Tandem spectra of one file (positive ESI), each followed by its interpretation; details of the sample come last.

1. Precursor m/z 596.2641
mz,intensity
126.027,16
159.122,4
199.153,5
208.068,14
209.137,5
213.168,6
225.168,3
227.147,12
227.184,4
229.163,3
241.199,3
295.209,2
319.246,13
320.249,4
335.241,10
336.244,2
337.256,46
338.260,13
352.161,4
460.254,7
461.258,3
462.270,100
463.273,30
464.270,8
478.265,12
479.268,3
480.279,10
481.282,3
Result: [M+H]+ of C26H45NO10S2; a weak lead is 3-Sulfocholyltaurine, CC(CCC(=O)NCCS(=O)(=O)O)C1CCC2C3C(O)CC4CC(OS(=O)(=O)O)CCC4(C)C3CC(O)C12C or something close to it. Class: Steroids and steroid derivatives. Retention 247 s.
Candidates for C26H45NO10S2 [M+H]+, with the chance of each: 3-Sulfocholyltaurine, CC(CCC(=O)NCCS(=O)(=O)O)C1CCC2C3C(O)CC4CC(OS(=O)(=O)O)CCC4(C)C3CC(O)C12C: 0.40; CC(CCC(=O)NCCS(=O)(=O)O)C1CCC2C3C(OS(=O)(=O)O)CC4CC(O)CCC4(C)C3CC(O)C12C: 0.13; CC(CCC(=O)NCCS(=O)(=O)O)C1CCC2C3C(OS(=O)(=O)O)C(O)C4CC(O)CCC4(C)C3CCC12C: 0.06; other: 0.41
Annotated peaks: 199.153 C12H23S+; 209.137 C13H21S+; 213.168 C13H25S+; 227.147 C13H23OS+; 227.184 C14H27S+

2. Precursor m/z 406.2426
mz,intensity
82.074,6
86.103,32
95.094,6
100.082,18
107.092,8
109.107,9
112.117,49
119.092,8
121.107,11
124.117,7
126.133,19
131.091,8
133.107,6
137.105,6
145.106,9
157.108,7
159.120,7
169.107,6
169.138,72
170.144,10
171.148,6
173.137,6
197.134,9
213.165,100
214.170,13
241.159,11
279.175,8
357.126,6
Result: Tentative composition C17H37NNaO8+. This ion alone may not settle the call. Some main peaks are unassigned, so the spectrum may be mixed. Retention 249 s.

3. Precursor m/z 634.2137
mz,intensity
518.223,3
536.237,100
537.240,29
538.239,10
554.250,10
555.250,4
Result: [M+K]+ of C26H45NO10S2; a weak lead is 3-Sulfocholyltaurine, CC(CCC(=O)NCCS(=O)(=O)O)C1CCC2C3C(O)CC4CC(OS(=O)(=O)O)CCC4(C)C3CC(O)C12C or something close to it. Class: Steroids and steroid derivatives. This ion alone may not settle the call. Retention 251 s.
Annotated peaks: 554.250 C24H44NO9S2+ (loss of C2HKO)

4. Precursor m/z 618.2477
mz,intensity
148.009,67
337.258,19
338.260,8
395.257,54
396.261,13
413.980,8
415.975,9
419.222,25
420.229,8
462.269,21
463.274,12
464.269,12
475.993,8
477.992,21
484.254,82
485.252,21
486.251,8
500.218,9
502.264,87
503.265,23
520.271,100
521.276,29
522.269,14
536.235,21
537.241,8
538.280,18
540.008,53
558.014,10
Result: Tentative composition C26H46NNaO10PS+. Retention 257 s.

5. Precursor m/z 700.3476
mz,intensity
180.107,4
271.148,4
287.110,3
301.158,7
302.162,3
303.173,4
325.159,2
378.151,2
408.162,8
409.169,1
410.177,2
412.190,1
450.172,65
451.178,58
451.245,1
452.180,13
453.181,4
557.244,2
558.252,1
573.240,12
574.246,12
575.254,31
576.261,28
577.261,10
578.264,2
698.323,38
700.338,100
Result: Unassigned. Retention 258 s.

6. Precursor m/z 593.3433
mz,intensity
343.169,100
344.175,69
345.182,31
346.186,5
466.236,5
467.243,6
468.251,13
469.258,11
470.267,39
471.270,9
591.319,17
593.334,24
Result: C33H45N4O6+; most likely C33H44N4O6 as [M+H]+. No structure assigned. Retention 266 s.
Candidates for C33H44N4O6 [M+H]+, with the chance of each: CCC1=C(C)C(=O)NC1CC1=NC(=Cc2[nH]c(CC3NC(=O)C(CC)C3C)c(C)c2CCC(=O)O)C(CCC(=O)O)=C1C (in silico): 0.12; CCC=C(C)C(Cc1[nH]c(C=C2N=C(CC3NC(=O)C(C)=C3CC)C(C)=C2CCC(=O)O)c(CCC(=O)O)c1C)NC=O: 0.04; other: 0.84
Annotated peaks: 467.243 C28H35O6+; 468.251 C26H34N3O5+; 469.258 C28H37O6+; 470.267 C26H36N3O5+; 593.334 C33H45N4O6+ precursor

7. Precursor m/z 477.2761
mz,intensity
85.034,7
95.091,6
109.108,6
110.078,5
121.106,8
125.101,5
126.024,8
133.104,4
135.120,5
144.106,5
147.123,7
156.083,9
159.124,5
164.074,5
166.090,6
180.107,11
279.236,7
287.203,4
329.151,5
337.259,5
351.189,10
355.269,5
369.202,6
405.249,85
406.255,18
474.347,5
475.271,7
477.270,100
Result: By mass alone: 159.124 C6H15N4O+, 156.083 C11H10N+. Retention 266 s.

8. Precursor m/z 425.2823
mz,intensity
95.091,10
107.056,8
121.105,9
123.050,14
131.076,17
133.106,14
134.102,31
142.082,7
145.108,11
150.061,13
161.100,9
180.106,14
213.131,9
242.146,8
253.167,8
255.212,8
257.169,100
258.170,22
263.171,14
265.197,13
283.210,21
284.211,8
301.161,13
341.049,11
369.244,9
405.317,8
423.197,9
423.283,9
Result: No annotation. Retention 276 s.

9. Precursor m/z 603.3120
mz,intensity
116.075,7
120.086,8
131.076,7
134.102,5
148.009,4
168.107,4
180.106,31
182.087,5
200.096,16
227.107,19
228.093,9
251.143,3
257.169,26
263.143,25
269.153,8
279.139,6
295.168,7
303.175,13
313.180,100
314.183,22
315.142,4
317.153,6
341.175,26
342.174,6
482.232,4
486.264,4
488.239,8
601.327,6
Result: Ranked ion formulas (unconfirmed): C33H48O8P+ (90% of fragment height). Retention 277 s.

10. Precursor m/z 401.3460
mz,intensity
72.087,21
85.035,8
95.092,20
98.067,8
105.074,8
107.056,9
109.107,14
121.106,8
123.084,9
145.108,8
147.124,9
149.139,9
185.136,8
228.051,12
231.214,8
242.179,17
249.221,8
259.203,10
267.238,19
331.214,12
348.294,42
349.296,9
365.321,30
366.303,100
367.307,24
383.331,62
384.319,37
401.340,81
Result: Neutral losses: NH3 to 384.319. By mass alone: 149.139 C5H17N4O+, 147.124 C5H15N4O+. Retention 286 s.

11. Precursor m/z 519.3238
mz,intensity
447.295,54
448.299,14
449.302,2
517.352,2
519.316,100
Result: Ranked ion formulas (unconfirmed): C32H43N2O4+ (84% of fragment height). Retention 312 s.

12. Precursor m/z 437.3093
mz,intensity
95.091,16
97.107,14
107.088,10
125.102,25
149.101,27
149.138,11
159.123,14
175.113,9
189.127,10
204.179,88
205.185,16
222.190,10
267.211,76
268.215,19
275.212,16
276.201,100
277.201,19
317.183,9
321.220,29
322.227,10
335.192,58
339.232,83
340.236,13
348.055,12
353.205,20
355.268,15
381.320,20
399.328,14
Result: Tentative composition C27H42NaO3+. This ion alone may not settle the call. Some main peaks are unassigned, so the spectrum may be mixed. Retention 327 s.

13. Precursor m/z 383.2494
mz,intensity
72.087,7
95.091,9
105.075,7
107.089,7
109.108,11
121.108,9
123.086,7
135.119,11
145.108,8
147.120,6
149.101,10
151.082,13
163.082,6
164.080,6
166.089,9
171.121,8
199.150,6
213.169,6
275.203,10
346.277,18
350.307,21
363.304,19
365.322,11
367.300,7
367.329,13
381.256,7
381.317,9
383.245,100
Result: By mass alone: 145.108 C5H13N4O+. Retention 327 s.

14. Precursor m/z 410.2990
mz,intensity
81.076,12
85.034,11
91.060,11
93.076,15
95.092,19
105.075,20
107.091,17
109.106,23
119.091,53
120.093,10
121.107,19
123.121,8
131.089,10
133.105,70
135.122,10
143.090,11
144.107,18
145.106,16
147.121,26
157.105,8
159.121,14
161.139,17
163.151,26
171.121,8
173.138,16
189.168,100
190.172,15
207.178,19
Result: By mass alone: 163.151 C12H19+, 161.139 C6H17N4O+. Retention 345 s.

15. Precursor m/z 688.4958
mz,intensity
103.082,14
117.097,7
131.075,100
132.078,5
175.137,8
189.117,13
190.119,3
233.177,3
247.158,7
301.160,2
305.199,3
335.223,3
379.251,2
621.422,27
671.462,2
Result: Ranked ion formulas (unconfirmed): C37H71NO8P+ (76% of fragment height). Retention 368 s.

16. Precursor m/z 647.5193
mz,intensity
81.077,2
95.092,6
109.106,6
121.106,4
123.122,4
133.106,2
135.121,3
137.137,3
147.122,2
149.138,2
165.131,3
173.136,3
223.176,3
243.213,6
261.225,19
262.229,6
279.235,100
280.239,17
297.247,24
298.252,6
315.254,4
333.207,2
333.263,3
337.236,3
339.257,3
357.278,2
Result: Tentative composition C36H71O9+. Retention 377 s.
Annotated peaks: 243.213 C18H27+; 261.225 C18H29O+; 279.235 C18H31O2+; 297.247 C18H33O3+

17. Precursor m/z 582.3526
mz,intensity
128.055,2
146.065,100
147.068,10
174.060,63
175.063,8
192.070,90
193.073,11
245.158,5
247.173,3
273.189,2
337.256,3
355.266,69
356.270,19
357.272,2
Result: Tentative composition C30H50N3O6S+. What was isolated is the M+2 isotope of that ion. Retention 378 s.

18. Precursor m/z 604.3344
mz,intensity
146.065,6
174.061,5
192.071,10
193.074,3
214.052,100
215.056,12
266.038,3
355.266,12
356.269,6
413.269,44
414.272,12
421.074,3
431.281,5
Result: Tentative composition C34H47NNaO7+. Retention 379 s.
Candidates for C34H47NO7 [M+Na]+, with the chance of each: CC(CCC(=O)O)C1CCC2C3C(O)CC4CC(OC(=O)CC5C(=O)Nc6ccccc65)CCC4(C)C3CC(O)C12C (in silico): 0.23; other: 0.77
Annotated peaks: 214.052 C12H8NO3+

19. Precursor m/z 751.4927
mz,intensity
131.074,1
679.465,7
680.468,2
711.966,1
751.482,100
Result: Tentative composition C36H72NaO14+. This ion alone may not settle the call. Retention 382 s.

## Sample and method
Organism: Mus musculus
Instrument: impact
Infection phase: post
Material: feces
Health: Chagas disease (infected)
Method: LC-MS C18 positive ESI, maXis Impact
Latitude and longitude as deposited: 32.84 N, 117.26 W
Time: day 35 post-infection
Treatment: Trypanosoma cruzi infection (CL+Luc)
Extract: 50% methanol
Keywords: Chagas, fecal, Trypanosoma cruzi
